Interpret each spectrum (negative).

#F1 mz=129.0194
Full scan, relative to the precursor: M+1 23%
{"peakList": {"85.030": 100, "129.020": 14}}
Mass differences fit CO2 to 85.030. Small ions: 85.030 C4H5O2-. RT = 460 s Energy setting: 77.

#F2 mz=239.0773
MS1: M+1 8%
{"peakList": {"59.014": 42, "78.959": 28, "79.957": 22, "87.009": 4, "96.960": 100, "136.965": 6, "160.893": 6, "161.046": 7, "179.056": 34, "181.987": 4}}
The ion is C8H15O8-. Much of the strong signal is not assigned to this ion. RT = 461 s Energy setting: 77.

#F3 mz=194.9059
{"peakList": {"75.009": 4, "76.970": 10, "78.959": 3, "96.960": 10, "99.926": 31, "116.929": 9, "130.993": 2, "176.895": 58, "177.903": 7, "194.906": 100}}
Reads as inorganic or metal-containing ion. RT = 462 s Energy setting: 77.

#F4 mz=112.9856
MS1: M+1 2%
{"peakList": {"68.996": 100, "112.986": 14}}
[M-H]- of C2HF3O2; best candidate, uncertain: Trifluoroacetic acid, O=C(O)C(F)(F)F. Likely class: Carboxylic acids and derivatives. RT = 462 s Energy setting: 77.
Assigned peaks: 112.986 precursor | 68.996 CF3- (loss of CO2)
Structure candidates for C2HF3O2 [M-H]-, most likely first: Trifluoroacetic acid, O=C(O)C(F)(F)F: 60% | 2,2-difluoro-2-hydroxyacetyl fluoride, O=C(F)C(O)(F)F: 7% | 3,3,4-trifluorodioxetane, FC1OOC1(F)F: 4% | other: 29%

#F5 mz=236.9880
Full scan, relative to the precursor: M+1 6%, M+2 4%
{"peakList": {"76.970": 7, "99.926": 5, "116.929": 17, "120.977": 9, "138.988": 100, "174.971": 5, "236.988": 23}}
Reads as inorganic or metal-containing ion. RT = 462 s Energy setting: 77.

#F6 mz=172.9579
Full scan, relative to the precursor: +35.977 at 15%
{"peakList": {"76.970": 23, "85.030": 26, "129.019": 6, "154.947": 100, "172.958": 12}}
Reads as inorganic or metal-containing ion. RT = 465 s Energy setting: 77.

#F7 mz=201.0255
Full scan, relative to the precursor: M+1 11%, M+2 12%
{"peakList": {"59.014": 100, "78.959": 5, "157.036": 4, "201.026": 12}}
Tentative formulas, best first: C5H13O4S2- (52% of fragment height). RT = 465 s Energy setting: 77.

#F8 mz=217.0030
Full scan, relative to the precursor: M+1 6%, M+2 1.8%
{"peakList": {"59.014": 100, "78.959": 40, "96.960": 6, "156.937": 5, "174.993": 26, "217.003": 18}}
Mass differences fit C2H2O to 174.993. Small ions: 59.014 C2H3O2-. RT = 465 s Energy setting: 77.

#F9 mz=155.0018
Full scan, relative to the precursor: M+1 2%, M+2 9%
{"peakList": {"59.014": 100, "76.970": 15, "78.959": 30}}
Reads as inorganic or metal-containing ion. RT = 465 s Energy setting: 77.

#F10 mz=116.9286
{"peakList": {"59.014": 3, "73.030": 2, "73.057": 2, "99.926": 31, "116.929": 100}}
Not annotated. RT = 467 s Energy setting: 77.

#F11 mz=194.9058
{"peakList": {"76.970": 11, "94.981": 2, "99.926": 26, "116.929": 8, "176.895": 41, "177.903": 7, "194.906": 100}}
Reads as inorganic or metal-containing ion. RT = 467 s Energy setting: 77.

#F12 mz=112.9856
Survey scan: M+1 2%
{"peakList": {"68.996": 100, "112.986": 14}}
[M-H]- of C2HF3O2; best candidate, uncertain: Trifluoroacetic acid, O=C(O)C(F)(F)F. Likely class: Carboxylic acids and derivatives. RT = 467 s Energy setting: 77.
Assigned peaks: 112.986 precursor | 68.996 CF3- (loss of CO2)
Structure candidates for C2HF3O2 [M-H]-, most likely first: Trifluoroacetic acid, O=C(O)C(F)(F)F: 60% | 2,2-difluoro-2-hydroxyacetyl fluoride, O=C(F)C(O)(F)F: 7% | 3,3,4-trifluorodioxetane, FC1OOC1(F)F: 4% | other: 29%

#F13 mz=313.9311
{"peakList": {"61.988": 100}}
Reads as inorganic or metal-containing ion. A better scan would help confirm this. RT = 467 s Energy setting: 77.

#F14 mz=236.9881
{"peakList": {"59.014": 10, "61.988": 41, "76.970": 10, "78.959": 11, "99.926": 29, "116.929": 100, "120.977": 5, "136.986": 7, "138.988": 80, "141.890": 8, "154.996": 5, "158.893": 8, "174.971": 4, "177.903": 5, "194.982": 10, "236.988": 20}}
Reads as inorganic or metal-containing ion. The spectrum may be mixed. RT = 467 s Energy setting: 77.

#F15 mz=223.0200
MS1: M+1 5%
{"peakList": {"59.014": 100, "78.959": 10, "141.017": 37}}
Reads as salt cluster ion (C6H9O6Na2-). RT = 468 s Energy setting: 77.

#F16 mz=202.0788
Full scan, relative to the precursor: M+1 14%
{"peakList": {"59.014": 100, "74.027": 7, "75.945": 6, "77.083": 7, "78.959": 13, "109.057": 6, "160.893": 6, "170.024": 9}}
The ion is C12H13NP-. Possibly formed in the source. Much of the strong signal is not assigned to this ion. RT = 469 s Energy setting: 77.

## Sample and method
Organism or sample type: Mus musculus
Instrument: Thermo orbitrap exploris 240
Study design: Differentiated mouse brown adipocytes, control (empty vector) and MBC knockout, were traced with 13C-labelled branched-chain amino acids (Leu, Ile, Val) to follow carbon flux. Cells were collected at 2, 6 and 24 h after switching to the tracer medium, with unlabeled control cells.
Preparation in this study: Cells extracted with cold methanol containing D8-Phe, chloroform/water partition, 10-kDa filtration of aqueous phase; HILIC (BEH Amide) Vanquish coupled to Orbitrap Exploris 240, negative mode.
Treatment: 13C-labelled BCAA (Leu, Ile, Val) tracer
Genotype: MBC knockout
Time: 24 h
Material: differentiated brown adipocytes
Title: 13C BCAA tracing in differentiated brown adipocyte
